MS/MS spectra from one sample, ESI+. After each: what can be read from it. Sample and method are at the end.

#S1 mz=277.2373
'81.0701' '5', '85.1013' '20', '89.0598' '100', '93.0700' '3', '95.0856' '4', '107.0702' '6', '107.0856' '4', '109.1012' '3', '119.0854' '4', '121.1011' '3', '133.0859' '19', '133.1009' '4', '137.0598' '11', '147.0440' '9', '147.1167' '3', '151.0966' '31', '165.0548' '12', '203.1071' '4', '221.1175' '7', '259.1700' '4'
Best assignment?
[M+H]+ of C15H32O4; best candidate, uncertain: 2-[2-(2-nonoxyethoxy)ethoxy]ethanol, CCCCCCCCCOCCOCCOCCO. Class: Organooxygen compounds. Observed at 10.1 min.
Chance of each structure for C15H32O4 [M+H]+: 2-[2-(2-nonoxyethoxy)ethoxy]ethanol, CCCCCCCCCOCCOCCOCCO: 0.58; not listed: 0.42
Peaks: 151.0966 = C6H15O4+; 107.0702 = C4H11O3+; 85.1013 = C6H13+; 81.0701 = C6H9+

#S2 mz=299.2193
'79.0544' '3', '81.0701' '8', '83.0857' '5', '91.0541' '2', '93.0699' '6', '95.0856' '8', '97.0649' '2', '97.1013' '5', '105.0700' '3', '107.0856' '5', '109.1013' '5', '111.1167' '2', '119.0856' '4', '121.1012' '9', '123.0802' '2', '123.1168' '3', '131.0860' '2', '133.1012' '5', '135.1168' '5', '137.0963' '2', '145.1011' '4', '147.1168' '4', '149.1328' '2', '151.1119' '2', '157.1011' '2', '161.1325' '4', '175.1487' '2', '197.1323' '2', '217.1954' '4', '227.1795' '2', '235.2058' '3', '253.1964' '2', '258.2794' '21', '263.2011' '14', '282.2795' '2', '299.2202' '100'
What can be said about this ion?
Ion C15H32NaO4+, likely [M+Na]+ of C15H32O4; structure open. This ion alone may not settle the call. Observed at 10.0 min.
Peaks: 299.2202 = precursor; 175.1487 = C13H19+; 161.1325 = C12H17+; 151.1119 = C10H15O+; 149.1328 = C11H17+; 147.1168 = C11H15+; 137.0963 = C9H13O+; 135.1168 = C10H15+; 123.1168 = C9H15+; 123.0802 = C8H11O+; 119.0856 = C9H11+; 111.1167 = C8H15+; 109.1013 = C8H13+; 107.0856 = C8H11+; 105.0700 = C8H9+; 97.1013 = C7H13+; 97.0649 = C6H9O+; 95.0856 = C7H11+; 93.0699 = C7H9+; 91.0541 = C7H7+; 83.0857 = C6H11+; 81.0701 = C6H9+; 79.0544 = C6H7+

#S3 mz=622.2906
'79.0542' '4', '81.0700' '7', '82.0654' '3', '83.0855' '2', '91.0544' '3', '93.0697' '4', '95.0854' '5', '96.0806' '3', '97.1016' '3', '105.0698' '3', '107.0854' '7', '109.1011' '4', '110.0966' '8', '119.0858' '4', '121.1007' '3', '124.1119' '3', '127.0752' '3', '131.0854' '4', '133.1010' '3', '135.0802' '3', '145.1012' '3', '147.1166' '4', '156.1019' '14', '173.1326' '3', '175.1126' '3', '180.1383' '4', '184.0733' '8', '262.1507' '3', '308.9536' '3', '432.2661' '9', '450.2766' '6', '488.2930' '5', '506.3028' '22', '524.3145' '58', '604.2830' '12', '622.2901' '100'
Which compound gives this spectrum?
Mass differences fit H3PO4 to 524.3145. Low-mass fragments fit 156.1019 C8H14NO2+, 147.1166 C11H15+, 135.0802 C9H11O+, 131.0854 C10H11+, 127.0752 C7H11O2+, 124.1119 C8H14N+, 119.0858 C9H11+, 110.0966 C7H12N+, 109.1011 C8H13+, 107.0854 C8H11+, 105.0698 C8H9+, 96.0806 C6H10N+, 95.0854 C7H11+, 93.0697 C7H9+, 91.0544 C7H7+, 81.0700 C6H9+, 79.0542 C6H7+. Observed at 10.2 min.

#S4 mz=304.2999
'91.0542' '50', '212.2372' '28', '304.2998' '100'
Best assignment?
[M]+ of C21H38N: Benzododecinium, CCCCCCCCCCCC[N+](C)(C)Cc1ccccc1, or an isomer much like it. Class: Benzene and substituted derivatives. Observed at 10.1 min.
Chance of each structure for C21H38N [M]+: Benzododecinium, CCCCCCCCCCCC[N+](C)(C)Cc1ccccc1: 0.97; not listed: 0.03
Peaks: 304.2998 = precursor; 212.2372 = C14H30N+; 91.0542 = C7H7+

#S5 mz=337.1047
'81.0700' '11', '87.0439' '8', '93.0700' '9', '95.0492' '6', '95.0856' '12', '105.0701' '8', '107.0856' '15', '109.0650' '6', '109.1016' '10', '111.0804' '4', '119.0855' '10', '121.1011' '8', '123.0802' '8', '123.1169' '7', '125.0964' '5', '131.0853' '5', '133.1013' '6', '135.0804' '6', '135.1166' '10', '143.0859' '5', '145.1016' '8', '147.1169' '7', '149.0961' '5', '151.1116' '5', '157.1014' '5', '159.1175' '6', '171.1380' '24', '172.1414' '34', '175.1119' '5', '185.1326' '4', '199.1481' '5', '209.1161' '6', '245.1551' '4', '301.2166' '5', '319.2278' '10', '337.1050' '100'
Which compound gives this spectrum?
Tentative composition C18H18NaO5+. A better scan would help confirm this. Observed at 10.0 min.
Peaks: 337.1050 = precursor; 185.1326 = C14H17+; 175.1119 = C12H15O+; 159.1175 = C12H15+; 157.1014 = C12H13+; 151.1116 = C10H15O+; 149.0961 = C10H13O+; 147.1169 = C11H15+; 143.0859 = C11H11+; 135.1166 = C10H15+; 135.0804 = C9H11O+; 131.0853 = C10H11+; 125.0964 = C8H13O+; 123.0802 = C8H11O+; 119.0855 = C9H11+; 111.0804 = C7H11O+; 109.1016 = C8H13+; 109.0650 = C7H9O+; 107.0856 = C8H11+; 105.0701 = C8H9+; 95.0856 = C7H11+; 95.0492 = C6H7O+; 93.0700 = C7H9+; 87.0439 = C4H7O2+; 81.0700 = C6H9+

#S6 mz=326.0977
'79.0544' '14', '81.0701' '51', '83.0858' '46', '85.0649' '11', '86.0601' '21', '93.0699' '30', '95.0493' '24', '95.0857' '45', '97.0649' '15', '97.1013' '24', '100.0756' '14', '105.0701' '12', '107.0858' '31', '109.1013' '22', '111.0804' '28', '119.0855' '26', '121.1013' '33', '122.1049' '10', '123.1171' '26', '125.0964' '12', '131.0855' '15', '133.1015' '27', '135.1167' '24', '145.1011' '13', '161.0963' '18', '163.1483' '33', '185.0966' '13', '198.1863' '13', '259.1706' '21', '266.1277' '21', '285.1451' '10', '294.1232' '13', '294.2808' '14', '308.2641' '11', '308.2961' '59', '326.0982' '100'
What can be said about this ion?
Low-mass fragments fit 131.0855 C10H11+, 125.0964 C8H13O+, 123.1171 C9H15+, 119.0855 C9H11+, 111.0804 C7H11O+, 109.1013 C8H13+, 107.0858 C8H11+, 105.0701 C8H9+, 100.0756 C5H10NO+, 97.1013 C7H13+, 97.0649 C6H9O+, 95.0857 C7H11+, 95.0493 C6H7O+, 93.0699 C7H9+, 86.0601 C4H8NO+, 85.0649 C5H9O+, 83.0858 C6H11+, 81.0701 C6H9+, 79.0544 C6H7+. Observed at 10.2 min.

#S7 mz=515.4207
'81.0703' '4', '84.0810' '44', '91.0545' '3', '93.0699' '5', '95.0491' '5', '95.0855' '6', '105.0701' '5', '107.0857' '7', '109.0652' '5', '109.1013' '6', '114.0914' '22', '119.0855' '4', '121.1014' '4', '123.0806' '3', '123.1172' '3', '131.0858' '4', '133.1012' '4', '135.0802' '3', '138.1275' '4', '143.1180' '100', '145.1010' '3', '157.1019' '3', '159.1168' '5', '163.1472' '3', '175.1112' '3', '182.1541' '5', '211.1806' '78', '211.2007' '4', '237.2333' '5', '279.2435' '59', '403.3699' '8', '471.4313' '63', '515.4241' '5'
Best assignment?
Ion C32H55N2O3+, likely [M+H]+ of C32H54N2O3; structure open. Observed at 9.9 min.
Peaks: 515.4241 = precursor; 471.4313 = C31H55N2O+; 279.2435 = C17H31N2O+; 237.2333 = C15H29N2+; 211.1806 = C12H23N2O+; 182.1541 = C11H20NO+; 159.1168 = C12H15+; 143.1180 = C7H15N2O+; 138.1275 = C9H16N+; 114.0914 = C6H12NO+; 109.1013 = C8H13+; 109.0652 = C7H9O+; 107.0857 = C8H11+; 105.0701 = C8H9+; 95.0855 = C7H11+; 95.0491 = C6H7O+; 93.0699 = C7H9+; 84.0810 = C5H10N+; 81.0703 = C6H9+

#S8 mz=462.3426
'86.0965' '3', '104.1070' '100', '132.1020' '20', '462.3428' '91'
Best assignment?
Tentatively LDGCC 14:0, CCCCCCCCCCCCCC(=O)OCC(O)COC(OCC[N+](C)(C)C)C(=O)[O-] or a related isomer (C24H47NO7, [M+H]+). Observed at 9.9 min.
Chance of each structure for C24H47NO7 [M+H]+: LDGCC 14:0, CCCCCCCCCCCCCC(=O)OCC(O)COC(OCC[N+](C)(C)C)C(=O)[O-]: 0.63; not listed: 0.37
Peaks: 462.3428 = precursor; 132.1020 = C6H14NO2+; 104.1070 = C5H14NO+

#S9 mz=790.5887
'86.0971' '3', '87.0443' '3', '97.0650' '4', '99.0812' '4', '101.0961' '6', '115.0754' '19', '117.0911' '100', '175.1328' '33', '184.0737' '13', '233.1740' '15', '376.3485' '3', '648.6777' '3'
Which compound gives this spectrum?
[M+NH4]+ of C39H80O14, probably CC(O)COC(C)COC(C)COC(C)COC(C)COC(C)COC(C)COC(C)COC(C)COC(C)COC(C)COC(C)COC(C)CO. Observed at 10.1 min.
Chance of each structure for C39H80O14 [M+NH4]+: CC(O)COC(C)COC(C)COC(C)COC(C)COC(C)COC(C)COC(C)COC(C)COC(C)COC(C)COC(C)COC(C)CO: 0.75; not listed: 0.25
Peaks: 233.1740 = C12H25O4+; 184.0737 = C9H12O4+•; 175.1328 = C9H19O3+; 117.0911 = C6H13O2+; 115.0754 = C6H11O2+; 101.0961 = C6H13O+; 97.0650 = C6H9O+

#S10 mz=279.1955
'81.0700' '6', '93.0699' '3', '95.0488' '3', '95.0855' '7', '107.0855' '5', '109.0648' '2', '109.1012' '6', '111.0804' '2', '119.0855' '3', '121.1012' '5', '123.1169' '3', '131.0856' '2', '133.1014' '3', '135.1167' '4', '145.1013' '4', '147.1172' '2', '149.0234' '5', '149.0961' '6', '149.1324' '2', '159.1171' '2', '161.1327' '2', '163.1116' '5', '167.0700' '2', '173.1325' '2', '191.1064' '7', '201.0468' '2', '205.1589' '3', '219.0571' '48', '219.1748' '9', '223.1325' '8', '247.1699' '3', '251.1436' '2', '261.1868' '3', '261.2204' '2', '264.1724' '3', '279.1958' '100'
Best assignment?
Ion C17H27O3+, likely [M+H]+ of C17H26O3; structure open. Observed at 10.1 min.
Peaks: 279.1958 = precursor; 247.1699 = C16H23O2+; 223.1325 = C13H19O3+; 219.1748 = C15H23O+; 205.1589 = C14H21O+; 191.1064 = C12H15O2+; 173.1325 = C13H17+; 167.0700 = C9H11O3+; 163.1116 = C11H15O+; 161.1327 = C12H17+; 159.1171 = C12H15+; 149.1324 = C11H17+; 149.0961 = C10H13O+; 147.1172 = C11H15+; 135.1167 = C10H15+; 131.0856 = C10H11+; 123.1169 = C9H15+; 119.0855 = C9H11+; 109.1012 = C8H13+; 109.0648 = C7H9O+; 107.0855 = C8H11+; 95.0855 = C7H11+; 95.0488 = C6H7O+; 93.0699 = C7H9+; 81.0700 = C6H9+

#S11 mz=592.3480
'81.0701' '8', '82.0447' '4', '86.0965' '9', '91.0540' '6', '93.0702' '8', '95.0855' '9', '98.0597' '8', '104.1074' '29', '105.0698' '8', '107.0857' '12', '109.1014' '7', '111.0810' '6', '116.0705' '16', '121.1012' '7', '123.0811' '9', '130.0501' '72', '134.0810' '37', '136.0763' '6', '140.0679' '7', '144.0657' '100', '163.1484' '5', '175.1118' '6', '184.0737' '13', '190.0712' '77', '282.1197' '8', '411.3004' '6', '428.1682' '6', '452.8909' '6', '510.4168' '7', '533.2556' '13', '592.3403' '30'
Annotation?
Formula candidates: C32H50NO9+ 0.70. Assuming C32H50NO9+: main product ions: 190.0712 C7H12NO5+, 175.1118 C12H15O+, 163.1484 C12H19+, 123.0811 C8H11O+, 111.0810 C7H11O+, 109.1014 C8H13+, 107.0857 C8H11+, 105.0698 C8H9+, 95.0855 C7H11+, 93.0702 C7H9+, 91.0540 C7H7+, 81.0701 C6H9+. Observed at 10.0 min.

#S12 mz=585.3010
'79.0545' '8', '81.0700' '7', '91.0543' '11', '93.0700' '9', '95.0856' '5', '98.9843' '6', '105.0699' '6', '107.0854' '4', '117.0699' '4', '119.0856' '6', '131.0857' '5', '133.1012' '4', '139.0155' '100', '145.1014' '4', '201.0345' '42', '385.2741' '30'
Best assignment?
Low-mass fragments fit 131.0857 C10H11+, 119.0856 C9H11+, 105.0699 C8H9+, 93.0700 C7H9+, 91.0543 C7H7+, 81.0700 C6H9+, 79.0545 C6H7+. Observed at 10.0 min.

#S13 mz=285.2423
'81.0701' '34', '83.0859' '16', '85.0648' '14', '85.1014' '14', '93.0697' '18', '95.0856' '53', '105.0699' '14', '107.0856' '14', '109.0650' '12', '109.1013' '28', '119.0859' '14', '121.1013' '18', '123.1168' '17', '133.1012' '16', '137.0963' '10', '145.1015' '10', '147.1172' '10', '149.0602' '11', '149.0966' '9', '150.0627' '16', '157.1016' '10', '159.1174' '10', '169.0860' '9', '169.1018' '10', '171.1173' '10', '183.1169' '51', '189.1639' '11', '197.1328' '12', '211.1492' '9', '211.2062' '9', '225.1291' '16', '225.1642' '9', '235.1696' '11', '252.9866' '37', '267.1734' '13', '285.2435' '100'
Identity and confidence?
Tentative composition C17H33O3+. A better scan would help confirm this. Observed at 10.0 min.
Peaks: 285.2435 = precursor; 211.2062 = C14H27O+; 189.1639 = C14H21+; 149.0966 = C10H13O+; 147.1172 = C11H15+; 137.0963 = C9H13O+; 123.1168 = C9H15+; 119.0859 = C9H11+; 109.1013 = C8H13+; 109.0650 = C7H9O+; 107.0856 = C8H11+; 105.0699 = C8H9+; 95.0856 = C7H11+; 93.0697 = C7H9+; 85.1014 = C6H13+; 85.0648 = C5H9O+; 83.0859 = C6H11+; 81.0701 = C6H9+

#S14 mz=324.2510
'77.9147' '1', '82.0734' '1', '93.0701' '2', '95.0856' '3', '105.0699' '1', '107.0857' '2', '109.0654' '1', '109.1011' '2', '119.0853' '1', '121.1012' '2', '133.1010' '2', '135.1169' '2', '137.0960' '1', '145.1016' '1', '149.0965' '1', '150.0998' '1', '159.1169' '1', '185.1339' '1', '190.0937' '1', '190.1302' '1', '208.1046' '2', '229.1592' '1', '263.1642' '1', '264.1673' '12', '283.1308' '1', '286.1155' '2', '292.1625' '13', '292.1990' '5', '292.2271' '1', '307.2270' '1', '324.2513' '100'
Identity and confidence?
Tentative composition C17H35NNaO3+. This ion alone may not settle the call. Observed at 10.2 min.

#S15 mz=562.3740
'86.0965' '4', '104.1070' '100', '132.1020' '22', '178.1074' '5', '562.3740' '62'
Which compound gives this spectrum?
Tentatively LDGCC 22:6, CCC=CCC=CCC=CCC=CCC=CCC=CCCC(=O)OCC(O)COC(OCC[N+](C)(C)C)C(=O)[O-] or a related isomer (C32H51NO7, [M+H]+). Class: Glycerolipids. Observed at 10.1 min.
Chance of each structure for C32H51NO7 [M+H]+: LDGCC 22:6, CCC=CCC=CCC=CCC=CCC=CCC=CCCC(=O)OCC(O)COC(OCC[N+](C)(C)C)C(=O)[O-]: 0.67; CCC=CCC=CCC=CCC=CCC=CCC=CCCC(=O)OC(CO)COC(OCC[N+](C)(C)C)C(=O)[O-] (in silico): 0.03; not listed: 0.30
Peaks: 562.3740 = precursor; 178.1074 = C7H16NO4+; 132.1020 = C6H14NO2+; 104.1070 = C5H14NO+; 86.0965 = C5H12N+

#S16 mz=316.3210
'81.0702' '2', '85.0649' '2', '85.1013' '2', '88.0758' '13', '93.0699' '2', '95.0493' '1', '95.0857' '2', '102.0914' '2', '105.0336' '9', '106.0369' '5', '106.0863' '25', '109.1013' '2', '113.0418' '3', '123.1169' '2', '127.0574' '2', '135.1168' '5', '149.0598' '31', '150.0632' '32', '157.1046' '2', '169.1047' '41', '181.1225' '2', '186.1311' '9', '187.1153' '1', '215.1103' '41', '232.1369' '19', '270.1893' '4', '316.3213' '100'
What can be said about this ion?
Tentative composition C19H42NO2+. A better scan would help confirm this. Observed at 9.9 min.

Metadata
Source given for the study: environmental samples
MS platform: Q Exactive
Sample metadata: setting: Surface; method: C18 reverse phase, Q Exactive, positive ESI; material: dissolved organic matter from seawater (PPL extract); latitude and longitude as deposited: 18.50 N, 108.50 W; extract: solid phase extraction (PPL), methanol
Study: Lab ETNP 2017 and 2018
MassIVE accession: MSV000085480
